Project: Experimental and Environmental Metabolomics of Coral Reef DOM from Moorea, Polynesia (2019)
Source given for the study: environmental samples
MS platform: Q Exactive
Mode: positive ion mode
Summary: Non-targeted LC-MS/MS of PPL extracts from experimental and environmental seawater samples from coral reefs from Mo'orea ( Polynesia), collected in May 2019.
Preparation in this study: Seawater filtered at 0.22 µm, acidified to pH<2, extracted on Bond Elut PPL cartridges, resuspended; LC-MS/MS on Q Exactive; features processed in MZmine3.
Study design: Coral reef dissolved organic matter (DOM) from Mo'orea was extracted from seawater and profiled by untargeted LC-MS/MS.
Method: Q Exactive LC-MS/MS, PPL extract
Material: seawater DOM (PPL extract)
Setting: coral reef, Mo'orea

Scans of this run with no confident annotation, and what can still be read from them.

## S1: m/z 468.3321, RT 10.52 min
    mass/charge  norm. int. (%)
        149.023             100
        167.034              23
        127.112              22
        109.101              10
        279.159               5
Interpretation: Tentative composition C26H46NO6+. Confidence 0.69.

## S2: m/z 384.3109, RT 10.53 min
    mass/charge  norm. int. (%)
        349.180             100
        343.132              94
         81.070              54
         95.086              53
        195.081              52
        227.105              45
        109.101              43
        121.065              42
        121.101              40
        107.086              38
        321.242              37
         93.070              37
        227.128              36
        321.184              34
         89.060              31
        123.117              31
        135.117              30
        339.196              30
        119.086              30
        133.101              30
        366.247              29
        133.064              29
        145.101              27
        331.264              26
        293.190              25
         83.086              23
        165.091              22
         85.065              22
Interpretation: Ion C22H42NO4+, likely [M+NH4]+ of C22H38O4; structure open. Confidence 0.88.

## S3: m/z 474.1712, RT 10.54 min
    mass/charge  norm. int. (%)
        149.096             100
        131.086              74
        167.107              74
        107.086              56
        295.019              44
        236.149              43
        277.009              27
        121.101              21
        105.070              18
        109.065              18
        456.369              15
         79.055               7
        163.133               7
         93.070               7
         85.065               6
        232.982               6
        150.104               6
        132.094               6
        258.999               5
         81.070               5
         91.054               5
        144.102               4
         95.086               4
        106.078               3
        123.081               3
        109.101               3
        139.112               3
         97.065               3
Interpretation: Low-mass fragments fit 167.107 C10H15O2+, 149.096 C10H13O+, 131.086 C10H11+, 121.101 C9H13+, 109.065 C7H9O+, 107.086 C8H11+, 105.070 C8H9+, 79.055 C6H7+.

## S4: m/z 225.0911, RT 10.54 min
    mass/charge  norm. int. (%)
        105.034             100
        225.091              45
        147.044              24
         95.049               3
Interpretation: Neutral losses: C6H6 to 147.044. Likely Dibenzoylmethane, O=C(CC(=O)c1ccccc1)c1ccccc1 (C15H12O2, [M+H]+). Confidence 0.77.
Candidates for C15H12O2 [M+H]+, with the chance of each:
  Dibenzoylmethane, O=C(CC(=O)c1ccccc1)c1ccccc1 0.77
  other 0.23

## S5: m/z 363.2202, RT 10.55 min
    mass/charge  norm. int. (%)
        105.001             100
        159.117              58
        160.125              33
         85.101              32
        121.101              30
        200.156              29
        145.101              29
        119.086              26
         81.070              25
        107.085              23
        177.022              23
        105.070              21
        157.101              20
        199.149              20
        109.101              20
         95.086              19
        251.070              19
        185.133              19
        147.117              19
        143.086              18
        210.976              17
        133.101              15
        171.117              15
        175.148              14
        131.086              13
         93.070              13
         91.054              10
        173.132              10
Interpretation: Low-mass fragments fit 159.117 C12H15+, 145.101 C11H13+, 121.101 C9H13+, 119.086 C9H11+, 107.085 C8H11+, 105.070 C8H9+, 85.101 C6H13+, 81.070 C6H9+. Formula candidates: C18H35O5S+ 0.30.

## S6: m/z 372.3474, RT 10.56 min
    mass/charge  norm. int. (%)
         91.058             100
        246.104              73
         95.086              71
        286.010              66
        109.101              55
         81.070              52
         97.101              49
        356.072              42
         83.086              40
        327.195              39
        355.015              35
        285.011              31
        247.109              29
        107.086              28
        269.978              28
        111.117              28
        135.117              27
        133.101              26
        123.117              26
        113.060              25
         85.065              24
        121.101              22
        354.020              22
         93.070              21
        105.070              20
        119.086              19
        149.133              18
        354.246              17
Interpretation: Ion C22H46NO3+, likely [M+NH4]+ of C22H42O3; structure open. A better scan would help confirm this. Confidence 0.77.

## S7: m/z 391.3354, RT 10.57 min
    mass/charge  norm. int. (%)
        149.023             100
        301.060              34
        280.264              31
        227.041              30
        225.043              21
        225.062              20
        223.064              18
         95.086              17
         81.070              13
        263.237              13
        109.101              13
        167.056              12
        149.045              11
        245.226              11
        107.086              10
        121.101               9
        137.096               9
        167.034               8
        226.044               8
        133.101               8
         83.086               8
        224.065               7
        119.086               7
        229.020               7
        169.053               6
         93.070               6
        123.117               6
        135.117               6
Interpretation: Low-mass fragments fit 167.056 C6H7N4O2+, 149.045 C5H9O5+, 137.096 C9H13O+, 121.101 C9H13+, 109.101 C8H13+, 107.086 C8H11+, 95.086 C7H11+, 81.070 C6H9+.

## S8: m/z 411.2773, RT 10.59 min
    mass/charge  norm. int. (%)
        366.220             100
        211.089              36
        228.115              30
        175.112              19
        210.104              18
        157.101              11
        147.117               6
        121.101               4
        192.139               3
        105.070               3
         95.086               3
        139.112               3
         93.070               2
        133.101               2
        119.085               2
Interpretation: Neutral losses: C2H7N to 366.220. Low-mass fragments fit 157.101 C12H13+, 147.117 C11H15+. Formula candidates: C23H40ClN2O2+ 0.08.

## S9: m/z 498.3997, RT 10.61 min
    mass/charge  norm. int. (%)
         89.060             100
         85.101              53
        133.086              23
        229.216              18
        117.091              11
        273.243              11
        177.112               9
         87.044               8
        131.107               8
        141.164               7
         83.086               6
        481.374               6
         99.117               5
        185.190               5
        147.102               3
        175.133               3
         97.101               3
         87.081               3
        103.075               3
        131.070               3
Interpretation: [M+NH4]+ of C25H52O8; a weak lead is CCCCCCCCCCCOCCOCCOCCOCCOCCOCCOCCO or something close to it. Confidence 0.51.

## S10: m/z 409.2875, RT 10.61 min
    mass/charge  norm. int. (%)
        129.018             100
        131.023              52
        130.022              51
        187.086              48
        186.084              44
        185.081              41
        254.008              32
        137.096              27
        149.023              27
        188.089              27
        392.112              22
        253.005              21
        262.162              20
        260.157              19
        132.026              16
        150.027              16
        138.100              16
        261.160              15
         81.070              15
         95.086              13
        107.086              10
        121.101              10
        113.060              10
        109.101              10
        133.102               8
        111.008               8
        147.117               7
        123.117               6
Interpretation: Low-mass fragments fit 137.096 C9H13O+, 129.018 C5H5O4+, 121.101 C9H13+, 113.060 C6H9O2+, 109.101 C8H13+, 107.086 C8H11+, 95.086 C7H11+, 81.070 C6H9+.

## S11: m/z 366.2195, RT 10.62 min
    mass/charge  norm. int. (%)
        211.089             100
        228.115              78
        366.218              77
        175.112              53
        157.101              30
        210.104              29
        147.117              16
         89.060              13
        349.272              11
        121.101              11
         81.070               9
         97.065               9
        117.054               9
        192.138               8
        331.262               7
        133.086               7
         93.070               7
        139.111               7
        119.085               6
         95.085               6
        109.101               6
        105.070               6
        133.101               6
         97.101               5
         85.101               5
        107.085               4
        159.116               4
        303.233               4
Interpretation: Low-mass fragments fit 157.101 C12H13+, 147.117 C11H15+, 133.086 C6H13O3+, 121.101 C9H13+, 117.054 C5H9O3+, 97.065 C6H9O+, 89.060 C4H9O2+, 81.070 C6H9+. Formula candidates: C21H33ClNO2+ 0.13.

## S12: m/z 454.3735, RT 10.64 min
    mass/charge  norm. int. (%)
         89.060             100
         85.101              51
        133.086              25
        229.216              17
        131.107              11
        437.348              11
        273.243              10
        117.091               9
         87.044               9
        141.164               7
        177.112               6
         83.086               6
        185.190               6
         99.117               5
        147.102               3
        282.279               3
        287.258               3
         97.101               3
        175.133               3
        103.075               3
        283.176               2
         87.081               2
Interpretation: Neutral losses: NH3 to 437.348. [M+NH4]+ of C23H48O7; a weak lead is CCCCCCCCCCCOCCOCCOCCOCCOCCOCCO or something close to it. Confidence 0.51.

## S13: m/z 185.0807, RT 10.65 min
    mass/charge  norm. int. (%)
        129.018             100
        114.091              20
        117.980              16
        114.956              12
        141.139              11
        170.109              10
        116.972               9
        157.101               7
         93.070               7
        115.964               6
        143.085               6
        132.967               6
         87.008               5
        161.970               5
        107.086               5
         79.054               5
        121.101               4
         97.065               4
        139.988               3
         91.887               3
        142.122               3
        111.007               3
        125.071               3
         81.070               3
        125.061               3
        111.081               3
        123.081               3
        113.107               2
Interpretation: Neutral losses: C4H8 to 129.018. Ion C9H13O4+, likely [M+H]+ of C9H12O4; structure open. A better scan would help confirm this. Confidence 0.81.

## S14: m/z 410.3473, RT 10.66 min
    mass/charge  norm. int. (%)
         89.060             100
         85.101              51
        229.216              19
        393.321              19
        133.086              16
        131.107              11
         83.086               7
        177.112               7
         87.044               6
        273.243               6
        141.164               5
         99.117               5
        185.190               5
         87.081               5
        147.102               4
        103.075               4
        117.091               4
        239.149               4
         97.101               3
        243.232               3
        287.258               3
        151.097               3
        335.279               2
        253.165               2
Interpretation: Neutral losses: NH3 to 393.321. [M+NH4]+ of C21H44O6; a weak lead is 2-[2-[2-[2-(2-undecoxyethoxy)ethoxy]ethoxy]ethoxy]ethanol, CCCCCCCCCCCOCCOCCOCCOCCOCCO or something close to it. Class: Organooxygen compounds. Confidence 0.51.

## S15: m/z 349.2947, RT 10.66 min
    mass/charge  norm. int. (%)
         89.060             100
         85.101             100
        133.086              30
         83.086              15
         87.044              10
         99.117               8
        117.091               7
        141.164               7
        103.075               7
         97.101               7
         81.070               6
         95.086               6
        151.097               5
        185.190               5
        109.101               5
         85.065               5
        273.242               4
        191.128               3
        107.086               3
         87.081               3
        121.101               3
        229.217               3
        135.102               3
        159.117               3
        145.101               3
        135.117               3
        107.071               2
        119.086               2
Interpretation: Ion C19H41O5+, likely [M+H]+ of C19H40O5; structure open. Class: Organooxygen compounds. Confidence 0.99.
Candidates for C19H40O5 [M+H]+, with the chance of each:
  CCCCCCCCCCOCCOCCOCCOCC(C)O (in silico) 0.08
  CCCCCCCCCCOCC(C)OCCOCCOCCO (in silico) 0.03
  CCCCCCCCCCOCCOCCOCCOCCCO (in silico) 0.03
  other 0.86

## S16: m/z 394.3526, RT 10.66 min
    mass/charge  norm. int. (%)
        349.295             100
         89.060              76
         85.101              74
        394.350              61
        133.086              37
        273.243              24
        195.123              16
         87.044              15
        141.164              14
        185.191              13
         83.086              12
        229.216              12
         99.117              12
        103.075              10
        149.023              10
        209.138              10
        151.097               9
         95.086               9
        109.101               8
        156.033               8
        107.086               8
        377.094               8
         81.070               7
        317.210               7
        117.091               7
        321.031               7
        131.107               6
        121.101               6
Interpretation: Neutral losses: C2H7N to 349.295. Low-mass fragments fit 141.164 C10H21+, 133.086 C6H13O3+, 103.075 C5H11O2+, 99.117 C7H15+, 89.060 C4H9O2+, 87.044 C4H7O2+, 85.101 C6H13+, 83.086 C6H11+. Possible markers: 133.086 (polyethylene glycol unit), 89.060 (polyethylene glycol unit).

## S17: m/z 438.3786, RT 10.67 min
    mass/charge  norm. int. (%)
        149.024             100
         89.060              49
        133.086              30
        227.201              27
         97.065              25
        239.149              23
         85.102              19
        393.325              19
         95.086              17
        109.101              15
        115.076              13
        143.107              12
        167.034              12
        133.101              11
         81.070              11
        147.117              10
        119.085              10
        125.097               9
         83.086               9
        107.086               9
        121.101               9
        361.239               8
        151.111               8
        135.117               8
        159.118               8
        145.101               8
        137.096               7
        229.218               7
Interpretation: Ion C23H52NO6+, likely [M+NH4]+ of C23H48O6; structure open. A better scan would help confirm this. Confidence 0.70.

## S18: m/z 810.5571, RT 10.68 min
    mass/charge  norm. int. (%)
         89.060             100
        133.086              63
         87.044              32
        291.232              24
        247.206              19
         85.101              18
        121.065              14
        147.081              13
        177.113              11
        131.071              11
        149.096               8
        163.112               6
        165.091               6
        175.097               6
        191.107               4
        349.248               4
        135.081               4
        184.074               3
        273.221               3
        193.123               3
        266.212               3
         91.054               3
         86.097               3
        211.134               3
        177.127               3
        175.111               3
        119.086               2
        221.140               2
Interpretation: [M+NH4]+ of C41H76O14; a weak lead is CCCCCCCCCc1ccc(OCCOCCOCCOCCOCCOCCOCCOCCOCCOCCOCCOCCOCCO)cc1 or something close to it. Confidence 0.52.
Candidates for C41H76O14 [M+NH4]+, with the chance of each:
  CCCCCCCCCc1ccc(OCCOCCOCCOCCOCCOCCOCCOCCOCCOCCOCCOCCOCCO)cc1 0.23
  CCCCCCC(C)(C)c1ccc(OCCOCCOCCOCCOCCOCCOCCOCCOCCOCCOCCOCCOCCO)cc1 0.05
  CCC(C)CCC(CC)c1ccc(OCCOCCOCCOCCOCCOCCOCCOCCOCCOCCOCCOCCOCCO)cc1 0.05
  CCCCCC(C)(CC)c1ccc(OCCOCCOCCOCCOCCOCCOCCOCCOCCOCCOCCOCCOCCO)cc1 0.03
  other 0.64

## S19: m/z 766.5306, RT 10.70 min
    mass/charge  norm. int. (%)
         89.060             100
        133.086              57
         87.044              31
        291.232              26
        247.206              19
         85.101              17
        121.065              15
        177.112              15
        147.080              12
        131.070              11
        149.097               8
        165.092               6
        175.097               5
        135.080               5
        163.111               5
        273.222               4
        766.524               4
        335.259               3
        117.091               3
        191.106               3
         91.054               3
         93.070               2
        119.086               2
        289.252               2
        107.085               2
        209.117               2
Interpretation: [M+NH4]+ of C39H72O13; a weak lead is CCCCCCCCCc1ccc(OCCOCCOCCOCCOCCOCCOCCOCCOCCOCCOCCOCCO)cc1 or something close to it. Confidence 0.52.
Candidates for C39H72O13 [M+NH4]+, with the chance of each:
  CCCCCCCCCc1ccc(OCCOCCOCCOCCOCCOCCOCCOCCOCCOCCOCCOCCO)cc1 0.33
  CCCCCCC(C)(C)c1ccc(OCCOCCOCCOCCOCCOCCOCCOCCOCCOCCOCCOCCO)cc1 0.04
  other 0.63
